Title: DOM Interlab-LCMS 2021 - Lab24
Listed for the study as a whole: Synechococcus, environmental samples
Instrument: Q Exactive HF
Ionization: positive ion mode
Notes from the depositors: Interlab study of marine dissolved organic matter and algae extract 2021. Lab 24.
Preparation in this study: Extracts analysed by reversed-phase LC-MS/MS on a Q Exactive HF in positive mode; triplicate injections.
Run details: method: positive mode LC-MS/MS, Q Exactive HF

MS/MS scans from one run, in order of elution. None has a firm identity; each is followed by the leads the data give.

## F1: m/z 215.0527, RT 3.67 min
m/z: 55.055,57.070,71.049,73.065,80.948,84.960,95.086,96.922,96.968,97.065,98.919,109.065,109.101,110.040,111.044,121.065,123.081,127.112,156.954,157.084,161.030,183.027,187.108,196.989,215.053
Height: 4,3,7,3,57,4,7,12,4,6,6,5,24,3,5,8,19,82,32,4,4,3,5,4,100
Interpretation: Ion formula probably C7H12NaO6+.

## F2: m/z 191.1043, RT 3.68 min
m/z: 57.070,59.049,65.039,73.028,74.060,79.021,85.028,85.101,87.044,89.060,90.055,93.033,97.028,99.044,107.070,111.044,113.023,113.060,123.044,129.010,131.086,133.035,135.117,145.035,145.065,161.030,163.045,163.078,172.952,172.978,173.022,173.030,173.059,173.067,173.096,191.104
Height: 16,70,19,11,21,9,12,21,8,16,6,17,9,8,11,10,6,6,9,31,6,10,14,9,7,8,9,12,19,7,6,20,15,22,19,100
ion: C4H9+ (C6H7NaO2 lost),C3H7O+ (C7H9NaO lost),C5H5+ (C5H11NaO2 lost),C3H5O2+ (C7H11Na lost),-,-,C4H5O2+ (C6H11Na lost),C6H13+ (C4H3NaO2 lost),C4H7O2+ (C6H9Na lost),-,-,C6H5O+ (C4H11NaO lost),C5H5O2+ (C5H11Na lost),C5H7O2+ (C5H9Na lost),-,C6H7O2+ (C4H9Na lost),-,C6H9O2+ (C4H7Na lost),-,-,C10H11+ (H5NaO2 lost),-,-,-,-,-,-,-,-,-,-,-,-,-,-,precursor
Interpretation: Ion formula probably C10H16NaO2+. Estimated probability 0.89.

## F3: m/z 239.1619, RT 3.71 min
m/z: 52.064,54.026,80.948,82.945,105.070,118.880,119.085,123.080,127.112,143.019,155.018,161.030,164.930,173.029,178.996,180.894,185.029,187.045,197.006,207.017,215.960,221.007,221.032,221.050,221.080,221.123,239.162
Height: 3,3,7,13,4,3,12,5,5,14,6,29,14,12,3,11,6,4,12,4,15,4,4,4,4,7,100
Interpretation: Ion formula probably C12H24NaO3+. This ion alone may not settle the call.

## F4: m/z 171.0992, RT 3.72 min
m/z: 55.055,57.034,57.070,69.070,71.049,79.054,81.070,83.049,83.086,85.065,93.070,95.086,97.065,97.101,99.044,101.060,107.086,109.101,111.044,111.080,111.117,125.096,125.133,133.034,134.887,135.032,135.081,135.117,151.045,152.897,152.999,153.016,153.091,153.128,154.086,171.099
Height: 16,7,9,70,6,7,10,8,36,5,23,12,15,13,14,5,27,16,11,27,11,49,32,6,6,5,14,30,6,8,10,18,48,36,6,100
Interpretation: Small ions: 111.044 C6H7O2+, 101.060 C5H9O2+, 99.044 C5H7O2+, 97.065 C6H9O+, 57.070 C4H9+. No confident formula. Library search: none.

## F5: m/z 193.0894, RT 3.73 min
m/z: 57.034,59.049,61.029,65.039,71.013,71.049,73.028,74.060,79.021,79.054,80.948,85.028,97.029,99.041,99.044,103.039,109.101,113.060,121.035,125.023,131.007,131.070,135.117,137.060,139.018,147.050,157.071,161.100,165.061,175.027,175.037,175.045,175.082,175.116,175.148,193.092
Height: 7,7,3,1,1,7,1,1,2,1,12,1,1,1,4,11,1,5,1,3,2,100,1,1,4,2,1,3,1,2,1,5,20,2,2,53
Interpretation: Formula candidates: C8H17O3S+ (score 0.90, explains 56%). The first would be C8H16O3S as [M+H]+. If C8H17O3S+: main product ions: 131.070 C6H11O3+, 113.060 C6H9O2+, 103.039 C4H7O3+, 99.044 C5H7O2+, 71.049 C4H7O+, 59.049 C3H7O+, 57.034 C3H5O+. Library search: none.

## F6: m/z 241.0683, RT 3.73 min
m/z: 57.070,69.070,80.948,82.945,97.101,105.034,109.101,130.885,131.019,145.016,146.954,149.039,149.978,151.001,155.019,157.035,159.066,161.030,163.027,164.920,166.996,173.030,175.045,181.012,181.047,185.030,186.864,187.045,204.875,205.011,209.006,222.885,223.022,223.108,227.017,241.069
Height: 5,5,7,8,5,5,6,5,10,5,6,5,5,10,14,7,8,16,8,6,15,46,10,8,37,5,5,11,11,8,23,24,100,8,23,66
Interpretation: The ion is C9H14NaO6+.

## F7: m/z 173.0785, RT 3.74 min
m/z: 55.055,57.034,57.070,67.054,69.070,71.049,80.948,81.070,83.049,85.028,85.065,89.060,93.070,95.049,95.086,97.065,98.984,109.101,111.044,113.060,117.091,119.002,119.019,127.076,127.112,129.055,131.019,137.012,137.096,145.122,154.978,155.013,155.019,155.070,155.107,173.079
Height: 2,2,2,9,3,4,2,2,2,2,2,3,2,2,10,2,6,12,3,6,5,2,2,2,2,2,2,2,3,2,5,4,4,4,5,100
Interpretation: Ion C6H14NaO4+, likely [M+Na]+ of C6H14O4; structure open.

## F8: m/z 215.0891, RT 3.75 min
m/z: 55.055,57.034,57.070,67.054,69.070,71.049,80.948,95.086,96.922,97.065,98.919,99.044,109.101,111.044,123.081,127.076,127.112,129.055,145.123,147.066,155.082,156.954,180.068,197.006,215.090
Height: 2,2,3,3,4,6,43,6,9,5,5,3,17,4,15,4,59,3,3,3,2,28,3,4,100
ion: C4H7+ (C4H9NaO5 lost),-,C4H9+ (C4H7NaO5 lost),C5H7+ (C3H9NaO5 lost),C5H9+ (C3H7NaO5 lost),C4H7O+ (C4H9NaO4 lost),-,C7H11+ (CH5NaO5 lost),-,C6H9O+ (C2H7NaO4 lost),-,C5H7O2+ (C3H9NaO3 lost),-,C6H7O2+ (C2H9NaO3 lost),C8H11O+ (H5NaO4 lost),C7H11O2+ (CH5NaO3 lost),-,C6H9O3+ (C2H7NaO2 lost),-,C6H11O4+ (C2H5NaO lost),-,-,-,-,precursor
Interpretation: Ion formula probably C8H16NaO5+. This spectrum alone may not be enough to confirm it. Estimated probability 0.74.

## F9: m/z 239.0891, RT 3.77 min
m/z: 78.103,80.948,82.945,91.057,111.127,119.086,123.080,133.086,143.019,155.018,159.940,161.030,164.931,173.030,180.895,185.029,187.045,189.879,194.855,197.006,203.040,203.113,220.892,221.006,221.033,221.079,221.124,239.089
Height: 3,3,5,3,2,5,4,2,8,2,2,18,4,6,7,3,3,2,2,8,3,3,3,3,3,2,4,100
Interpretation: Ion formula probably C10H16NaO5+. This ion alone may not settle the call.

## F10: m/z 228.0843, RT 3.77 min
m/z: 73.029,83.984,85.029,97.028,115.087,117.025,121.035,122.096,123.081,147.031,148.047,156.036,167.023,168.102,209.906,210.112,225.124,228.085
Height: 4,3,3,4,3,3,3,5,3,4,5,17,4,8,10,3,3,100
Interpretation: Small ions: 85.029 C4H5O2+, 73.029 C3H5O2+. No confident formula. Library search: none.

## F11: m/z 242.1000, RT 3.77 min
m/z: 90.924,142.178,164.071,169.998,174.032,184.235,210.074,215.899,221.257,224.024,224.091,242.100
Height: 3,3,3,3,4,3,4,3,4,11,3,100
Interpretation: The ion is C9H17NNaO5+. This ion alone may not settle the call.

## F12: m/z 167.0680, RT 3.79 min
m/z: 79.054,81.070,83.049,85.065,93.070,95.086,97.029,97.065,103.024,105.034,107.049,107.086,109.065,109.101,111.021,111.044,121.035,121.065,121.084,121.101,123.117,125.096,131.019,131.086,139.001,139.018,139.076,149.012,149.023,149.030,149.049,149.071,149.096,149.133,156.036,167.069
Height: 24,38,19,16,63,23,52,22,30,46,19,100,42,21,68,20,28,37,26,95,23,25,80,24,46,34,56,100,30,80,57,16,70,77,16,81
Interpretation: Small ions: 111.044 C6H7O2+, 97.065 C6H9O+, 97.029 C5H5O2+, 95.086 C7H11+, 85.065 C5H9O+, 83.049 C5H7O+, 81.070 C6H9+. No confident formula. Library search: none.

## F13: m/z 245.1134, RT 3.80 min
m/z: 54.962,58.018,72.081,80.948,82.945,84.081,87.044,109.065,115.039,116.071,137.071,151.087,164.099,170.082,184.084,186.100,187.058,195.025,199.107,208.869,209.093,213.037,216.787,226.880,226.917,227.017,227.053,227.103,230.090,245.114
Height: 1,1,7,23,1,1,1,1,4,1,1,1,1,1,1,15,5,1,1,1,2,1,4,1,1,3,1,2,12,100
ion: -,-,C4H10N+ (C6H7NO5 lost),-,-,C5H10N+ (C5H7NO5 lost),C4H7O2+ (C6H10N2O3 lost),-,C5H7O3+ (C5H10N2O2 lost),C5H10NO2+ (C5H7NO3 lost),C7H9N2O+ (C3H8O4 lost),C8H11N2O+ (C2H6O4 lost),-,C8H12NO3+ (C2H5NO2 lost),-,-,-,-,C9H15N2O3+ (CH2O2 lost),-,C10H13N2O3+ (2 H2O lost),-,-,-,-,-,-,C10H15N2O4+ (H2O lost),C9H14N2O5+•,precursor
Interpretation: The ion is C10H17N2O5+. Class: Carboxylic acids and derivatives. Estimated probability 0.99.

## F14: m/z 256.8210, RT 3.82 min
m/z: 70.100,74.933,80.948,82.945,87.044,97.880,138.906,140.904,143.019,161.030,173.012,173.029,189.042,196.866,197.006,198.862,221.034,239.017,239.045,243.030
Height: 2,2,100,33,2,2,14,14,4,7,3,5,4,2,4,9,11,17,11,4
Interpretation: Reads as inorganic or metal-containing ion. Estimated probability 0.80.

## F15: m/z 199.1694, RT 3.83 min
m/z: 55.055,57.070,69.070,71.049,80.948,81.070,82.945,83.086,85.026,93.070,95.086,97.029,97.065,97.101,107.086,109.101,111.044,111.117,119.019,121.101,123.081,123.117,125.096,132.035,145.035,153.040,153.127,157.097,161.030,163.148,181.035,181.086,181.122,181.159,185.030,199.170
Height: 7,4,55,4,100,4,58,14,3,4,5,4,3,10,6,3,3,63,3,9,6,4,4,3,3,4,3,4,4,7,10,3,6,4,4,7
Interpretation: The ion is C12H23O2+.

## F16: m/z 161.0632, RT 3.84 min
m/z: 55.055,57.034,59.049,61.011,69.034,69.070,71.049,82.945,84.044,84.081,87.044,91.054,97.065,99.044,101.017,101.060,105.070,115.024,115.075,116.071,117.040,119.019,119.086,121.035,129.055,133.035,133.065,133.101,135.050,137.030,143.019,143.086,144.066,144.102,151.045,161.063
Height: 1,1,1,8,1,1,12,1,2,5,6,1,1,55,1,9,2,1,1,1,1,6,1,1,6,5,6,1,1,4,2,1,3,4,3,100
ion: -,-,-,C2H5S+ (C5H8O2 lost),-,-,C4H7O+ (C3H6OS lost),-,-,-,C4H7O2+ (C3H6S lost),-,-,C5H7O2+ (C2H6S lost),-,C5H9O2+ (C2H4S lost),-,-,-,-,-,-,-,-,-,-,-,-,-,-,-,-,-,-,-,precursor
Interpretation: Ion formula probably C7H13O2S+. This spectrum alone may not be enough to confirm it. Estimated probability 0.70.
